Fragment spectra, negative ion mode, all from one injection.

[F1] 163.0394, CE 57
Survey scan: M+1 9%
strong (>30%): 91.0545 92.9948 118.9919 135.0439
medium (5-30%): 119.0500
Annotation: Likely Phenylpyruvic acid, O=C(O)C(=O)Cc1ccccc1 (C9H8O3, [M-H]-). tR 45 s.
Peak assignments: 91.0545: C7H7- (*Cc1ccccc1); 119.0500: C8H7O- loss of CO2; 135.0439: C8H7O2- loss of CO
Structure candidates for C9H8O3 [M-H]-, most likely first: Phenylpyruvic acid, O=C(O)C(=O)Cc1ccccc1 (73%); something else (27%)

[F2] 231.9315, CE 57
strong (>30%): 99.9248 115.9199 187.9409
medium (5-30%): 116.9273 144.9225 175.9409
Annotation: Likely inorganic or metal-containing ion. tR 46 s.

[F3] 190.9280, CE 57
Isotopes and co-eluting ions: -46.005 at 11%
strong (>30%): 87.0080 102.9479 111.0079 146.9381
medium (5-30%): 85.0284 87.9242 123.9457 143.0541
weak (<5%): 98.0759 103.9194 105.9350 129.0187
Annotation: Likely inorganic or metal-containing ion. tR 46 s.

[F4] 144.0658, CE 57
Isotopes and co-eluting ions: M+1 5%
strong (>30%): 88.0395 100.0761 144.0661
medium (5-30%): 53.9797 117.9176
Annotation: C6H10NO3-; most likely C6H11NO3 as [M-H]-. No structure assigned. tR 47 s.
Peak assignments: 88.0395: C3H6NO2- loss of C3H4O; 100.0761: C5H10NO- loss of CO2; 144.0661: C6H10NO3- precursor
Structure candidates for C6H11NO3 [M-H]-, most likely first: N-Propionylalanine, CCC(=O)NC(C)C(=O)O (26%); ethyl(propanoyl)carbamic acid, CCC(=O)N(CC)C(=O)O (7%); something else (67%)

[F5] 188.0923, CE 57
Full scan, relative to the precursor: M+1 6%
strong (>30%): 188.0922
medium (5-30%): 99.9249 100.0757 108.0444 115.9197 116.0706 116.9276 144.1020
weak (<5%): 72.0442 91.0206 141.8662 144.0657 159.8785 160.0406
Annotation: The ion is C8H14NO4-. tR 50 s.

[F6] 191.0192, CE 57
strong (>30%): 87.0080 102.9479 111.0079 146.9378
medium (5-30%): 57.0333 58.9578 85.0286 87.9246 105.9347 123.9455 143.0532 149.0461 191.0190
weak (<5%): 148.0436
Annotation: The ion is C6H7O7-. This scan alone may not settle the call. The spectrum may be mixed. tR 50 s.

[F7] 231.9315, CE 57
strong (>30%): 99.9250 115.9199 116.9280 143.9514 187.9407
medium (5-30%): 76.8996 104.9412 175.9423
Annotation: Likely inorganic or metal-containing ion. tR 50 s.

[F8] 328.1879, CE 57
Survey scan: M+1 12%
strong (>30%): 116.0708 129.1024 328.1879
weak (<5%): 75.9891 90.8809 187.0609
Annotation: Tentative composition C15H26N3O5-. tR 51 s.
Peak assignments: 116.0708: C5H10NO2-; 129.1024: C6H13N2O-; 187.0609: C8H11O5-; 328.1879: C15H26N3O5- precursor

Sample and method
Acquired on: Thermo Q Exactive HF hybrid Orbitrap
Study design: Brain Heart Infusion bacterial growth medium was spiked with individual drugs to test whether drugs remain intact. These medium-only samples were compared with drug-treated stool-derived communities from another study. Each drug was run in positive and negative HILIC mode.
Dose: 20 µM
Run type: medium control
Material: bacterial growth medium
Medium: Brain Heart Infusion
This injection: factor: Telmisartan
Project: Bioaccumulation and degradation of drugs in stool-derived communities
